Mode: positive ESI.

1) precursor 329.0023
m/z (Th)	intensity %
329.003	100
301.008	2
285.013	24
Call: Ion C13H10N2NaO3S2+, likely [M+Na]+ of C13H10N2O3S2; structure open. Likely class: Carboxylic acids and derivatives. Another ion of the same compound would help confirm this.
Fragment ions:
- 329.003 = precursor
- 301.008 = C12H10N2NaO2S2+ (loss of CO)
- 285.013 = C12H10N2NaOS2+ (loss of CO2)

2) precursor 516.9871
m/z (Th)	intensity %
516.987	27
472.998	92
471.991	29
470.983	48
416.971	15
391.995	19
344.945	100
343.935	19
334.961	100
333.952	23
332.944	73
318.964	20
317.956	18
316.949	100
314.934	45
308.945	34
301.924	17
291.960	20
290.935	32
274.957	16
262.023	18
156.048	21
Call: Likely inorganic or metal-containing ion.

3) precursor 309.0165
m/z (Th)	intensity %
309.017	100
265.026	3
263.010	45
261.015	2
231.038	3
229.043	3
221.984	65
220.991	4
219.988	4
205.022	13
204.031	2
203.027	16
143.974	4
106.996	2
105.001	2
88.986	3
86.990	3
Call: Best ion formula, uncertain: C13H11N2O3S2+. The selected precursor is its M+2 isotope peak.

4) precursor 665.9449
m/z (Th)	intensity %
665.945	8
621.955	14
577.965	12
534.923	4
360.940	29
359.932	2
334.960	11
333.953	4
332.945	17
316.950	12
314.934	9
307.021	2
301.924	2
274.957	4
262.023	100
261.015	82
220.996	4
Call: Likely inorganic or metal-containing ion.

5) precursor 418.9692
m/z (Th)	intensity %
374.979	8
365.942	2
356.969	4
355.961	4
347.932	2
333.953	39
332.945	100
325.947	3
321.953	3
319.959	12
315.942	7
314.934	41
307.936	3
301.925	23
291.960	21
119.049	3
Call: Likely inorganic or metal-containing ion.

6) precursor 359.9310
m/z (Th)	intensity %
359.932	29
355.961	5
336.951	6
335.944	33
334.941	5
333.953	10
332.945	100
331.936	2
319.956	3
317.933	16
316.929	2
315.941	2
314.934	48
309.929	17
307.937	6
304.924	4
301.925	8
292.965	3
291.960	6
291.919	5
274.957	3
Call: Likely inorganic or metal-containing ion.

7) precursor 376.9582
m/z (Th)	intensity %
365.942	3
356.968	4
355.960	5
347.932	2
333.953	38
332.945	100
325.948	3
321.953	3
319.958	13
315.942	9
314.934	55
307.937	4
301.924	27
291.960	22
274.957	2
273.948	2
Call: Likely inorganic or metal-containing ion.

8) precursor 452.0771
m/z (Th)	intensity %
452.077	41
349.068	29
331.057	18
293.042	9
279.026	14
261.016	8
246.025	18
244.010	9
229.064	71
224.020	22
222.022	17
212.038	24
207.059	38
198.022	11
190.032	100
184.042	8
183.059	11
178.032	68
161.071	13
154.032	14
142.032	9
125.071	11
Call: Ion C19H22N3O4S3+, likely [M+H]+ of C19H21N3O4S3; structure open. Likely class: Carboxylic acids and derivatives.
Fragment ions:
- 452.077 = precursor
- 349.068 = C16H17N2O3S2+
- 331.057 = C16H15N2O2S2+
- 293.042 = C13H13N2O2S2+
- 279.026 = C12H11N2O2S2+
- 246.025 = C9H12NO3S2+
- 244.010 = C9H10NO3S2+
- 224.020 = C10H10NOS2+
- 222.022 = C10H8NO3S+
- 212.038 = C9H10NO3S+
- 207.059 = C10H11N2OS+
- 198.022 = C8H8NO3S+
- 190.032 = C10H8NOS+
- 184.042 = C8H10NO2S+
- 183.059 = C8H11N2OS+
- 178.032 = C9H8NOS+
- 161.071 = C9H9N2O+
- 154.032 = C7H8NOS+
- 142.032 = C6H8NOS+
- 125.071 = C6H9N2O+

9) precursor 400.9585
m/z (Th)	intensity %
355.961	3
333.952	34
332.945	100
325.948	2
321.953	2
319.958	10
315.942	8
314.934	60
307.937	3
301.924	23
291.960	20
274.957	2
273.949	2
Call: Likely inorganic or metal-containing ion.

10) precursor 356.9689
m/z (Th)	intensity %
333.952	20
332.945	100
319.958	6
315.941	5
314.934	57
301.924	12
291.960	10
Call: Likely inorganic or metal-containing ion.

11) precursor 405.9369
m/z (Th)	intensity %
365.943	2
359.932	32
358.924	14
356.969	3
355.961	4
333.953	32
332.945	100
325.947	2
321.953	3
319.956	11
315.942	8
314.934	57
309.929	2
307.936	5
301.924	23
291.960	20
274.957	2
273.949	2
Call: Likely inorganic or metal-containing ion.

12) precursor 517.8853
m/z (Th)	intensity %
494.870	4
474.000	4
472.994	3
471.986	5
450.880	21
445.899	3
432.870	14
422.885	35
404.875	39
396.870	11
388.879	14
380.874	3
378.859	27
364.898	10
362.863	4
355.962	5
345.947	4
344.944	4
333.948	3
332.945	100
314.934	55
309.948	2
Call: Likely inorganic or metal-containing ion.

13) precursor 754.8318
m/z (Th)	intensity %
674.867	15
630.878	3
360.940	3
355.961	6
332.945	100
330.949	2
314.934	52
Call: Precursor loses HPO3 to 674.867. Tentative formulas, best first: C23H10BrCl2O20+ (score 0.31, explains 100%). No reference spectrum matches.

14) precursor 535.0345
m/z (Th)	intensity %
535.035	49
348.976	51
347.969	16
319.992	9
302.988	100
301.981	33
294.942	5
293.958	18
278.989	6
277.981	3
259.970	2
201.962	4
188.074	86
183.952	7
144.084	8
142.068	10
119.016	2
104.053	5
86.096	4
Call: Likely inorganic or metal-containing ion. A better scan would help confirm this.

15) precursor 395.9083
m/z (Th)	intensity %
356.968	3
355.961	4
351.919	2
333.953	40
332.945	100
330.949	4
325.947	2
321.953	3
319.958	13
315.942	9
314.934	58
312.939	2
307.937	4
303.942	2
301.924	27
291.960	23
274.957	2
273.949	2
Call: Likely inorganic or metal-containing ion.

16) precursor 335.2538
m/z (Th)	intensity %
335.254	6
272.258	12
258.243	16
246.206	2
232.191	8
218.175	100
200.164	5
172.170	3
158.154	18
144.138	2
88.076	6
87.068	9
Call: Best ion formula, uncertain: C16H35N2O5+.
Fragment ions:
- 335.254 = precursor
- 258.243 = C15H32NO2+ (loss of CH3NO3)
- 232.191 = C12H26NO3+
- 218.175 = C11H24NO3+
- 200.164 = C11H22NO2+
- 158.154 = C9H20NO+
- 88.076 = C4H10NO+

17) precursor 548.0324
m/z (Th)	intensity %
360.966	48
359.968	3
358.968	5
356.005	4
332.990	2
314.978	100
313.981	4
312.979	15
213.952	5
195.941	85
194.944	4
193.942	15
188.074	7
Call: Likely inorganic or metal-containing ion.

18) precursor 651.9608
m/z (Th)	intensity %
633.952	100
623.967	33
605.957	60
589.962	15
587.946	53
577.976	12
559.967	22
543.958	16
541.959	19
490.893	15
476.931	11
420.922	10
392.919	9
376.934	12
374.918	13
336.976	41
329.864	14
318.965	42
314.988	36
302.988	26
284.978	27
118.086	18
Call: Likely inorganic or metal-containing ion.

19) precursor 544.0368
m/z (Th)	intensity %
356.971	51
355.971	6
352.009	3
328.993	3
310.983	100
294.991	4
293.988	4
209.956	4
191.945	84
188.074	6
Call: Likely inorganic or metal-containing ion.

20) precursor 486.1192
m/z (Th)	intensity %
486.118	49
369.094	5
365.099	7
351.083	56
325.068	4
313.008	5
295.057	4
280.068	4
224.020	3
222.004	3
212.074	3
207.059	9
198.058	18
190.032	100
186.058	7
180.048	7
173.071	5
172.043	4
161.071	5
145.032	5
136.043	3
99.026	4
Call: Best ion formula, uncertain: C20H28N3O5S3+.
Fragment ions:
- 486.118 = precursor
- 369.094 = C16H21N2O4S2+
- 365.099 = C17H21N2O3S2+
- 351.083 = C16H19N2O3S2+
- 325.068 = C14H17N2O3S2+
- 295.057 = C13H15N2O2S2+
- 280.068 = C10H18NO4S2+
- 207.059 = C10H11N2OS+
- 198.058 = C9H12NO2S+
- 190.032 = C10H8NOS+
- 186.058 = C8H12NO2S+
- 180.048 = C9H10NOS+
- 173.071 = C10H9N2O+
- 172.043 = C7H10NO2S+
- 161.071 = C9H9N2O+
- 145.032 = C6H9O2S+
- 99.026 = C5H7S+
Possible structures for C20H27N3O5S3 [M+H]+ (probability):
- CSCC(NC(=O)C(C)C(O)C1CSC(C2CSC(c3ccccc3O)=N2)N1)C(=O)O (in silico) 9%
- CC(C(=O)NC(CCS)C(=O)O)C(O)C1CSC(C2CSC(c3ccccc3O)=N2)N1 (in silico) 8%
- something else 83%

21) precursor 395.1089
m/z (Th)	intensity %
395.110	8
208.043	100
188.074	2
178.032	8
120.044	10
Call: Ion C18H23N2O4S2+, likely [M+H]+ of C18H22N2O4S2; structure open.
Fragment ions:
- 395.110 = precursor
- 208.043 = C10H10NO2S+
- 178.032 = C9H8NOS+
- 120.044 = C7H6NO+

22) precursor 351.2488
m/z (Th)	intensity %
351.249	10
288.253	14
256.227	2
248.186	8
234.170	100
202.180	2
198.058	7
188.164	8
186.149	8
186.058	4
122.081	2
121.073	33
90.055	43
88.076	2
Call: By mass alone: 90.055 C3H8NO2+. Tentative formulas, best first: C16H35N2O6+ (score 0.31, explains 87%). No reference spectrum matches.
